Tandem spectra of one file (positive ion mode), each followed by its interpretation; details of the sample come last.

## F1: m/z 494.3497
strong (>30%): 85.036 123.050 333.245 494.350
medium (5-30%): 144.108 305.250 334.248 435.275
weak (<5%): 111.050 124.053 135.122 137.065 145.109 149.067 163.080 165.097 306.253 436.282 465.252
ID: Tentative composition C28H48NO6+. This scan alone may not settle the call. Elutes at 5.7 min.

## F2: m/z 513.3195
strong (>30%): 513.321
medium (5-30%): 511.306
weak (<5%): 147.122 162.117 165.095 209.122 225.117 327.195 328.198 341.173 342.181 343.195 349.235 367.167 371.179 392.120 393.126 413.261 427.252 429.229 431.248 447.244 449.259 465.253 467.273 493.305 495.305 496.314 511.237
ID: Tentative composition C29H46NaO6+. This scan alone may not settle the call. Elutes at 5.7 min.

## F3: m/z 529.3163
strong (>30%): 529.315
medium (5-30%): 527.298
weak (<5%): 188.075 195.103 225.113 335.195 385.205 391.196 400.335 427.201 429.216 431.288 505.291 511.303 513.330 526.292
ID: Tentative composition C29H46NaO7+. This scan alone may not settle the call. Elutes at 5.7 min.

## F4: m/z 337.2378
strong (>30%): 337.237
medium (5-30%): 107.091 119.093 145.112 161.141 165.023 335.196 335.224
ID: Tentative composition C20H33O4+. This scan alone may not settle the call. Elutes at 5.7 min.

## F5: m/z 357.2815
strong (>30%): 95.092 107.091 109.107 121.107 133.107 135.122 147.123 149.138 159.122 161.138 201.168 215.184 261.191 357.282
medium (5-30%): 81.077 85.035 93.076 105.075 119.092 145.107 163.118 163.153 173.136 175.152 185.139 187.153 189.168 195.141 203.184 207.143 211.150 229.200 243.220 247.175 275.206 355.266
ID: Ion formula C24H37O2+; adduct and structure open. Some main peaks are unassigned, so the spectrum may be mixed. Elutes at 5.8 min.

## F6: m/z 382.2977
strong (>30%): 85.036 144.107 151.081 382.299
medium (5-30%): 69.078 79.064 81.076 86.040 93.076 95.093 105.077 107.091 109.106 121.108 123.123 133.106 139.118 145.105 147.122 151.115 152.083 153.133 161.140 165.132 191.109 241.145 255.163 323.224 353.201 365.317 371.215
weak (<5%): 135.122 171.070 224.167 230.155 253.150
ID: Tentative composition C22H40NO4+. This scan alone may not settle the call. Elutes at 5.8 min.

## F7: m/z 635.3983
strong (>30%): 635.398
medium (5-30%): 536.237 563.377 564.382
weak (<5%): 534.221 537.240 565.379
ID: Likely formula C30H60O12 ([M+Na]+, ion C30H60NaO12+). This ion alone may not settle the call. Elutes at 5.8 min.

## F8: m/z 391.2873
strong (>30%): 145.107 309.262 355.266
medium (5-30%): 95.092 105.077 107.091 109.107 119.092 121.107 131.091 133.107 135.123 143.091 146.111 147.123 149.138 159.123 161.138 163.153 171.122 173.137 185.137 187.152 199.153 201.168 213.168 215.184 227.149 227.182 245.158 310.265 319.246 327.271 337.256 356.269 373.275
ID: Ion formula C24H39O4+; adduct and structure open. This scan alone may not settle the call. Some main peaks are unassigned, so the spectrum may be mixed. Elutes at 5.8 min.

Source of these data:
Source: Mus musculus
Instrument: impact
Preparation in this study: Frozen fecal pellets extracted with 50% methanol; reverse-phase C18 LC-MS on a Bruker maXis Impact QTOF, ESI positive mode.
Time: day 0 post-infection
Infection phase: pre
Treatment: Trypanosoma cruzi infection (CL+Luc)
Material: feces
Health: Chagas disease (infected)
Extract: 50% methanol
Latitude and longitude as deposited: 32.84 N, 117.26 W
Method: LC-MS C18 positive ESI, maXis Impact
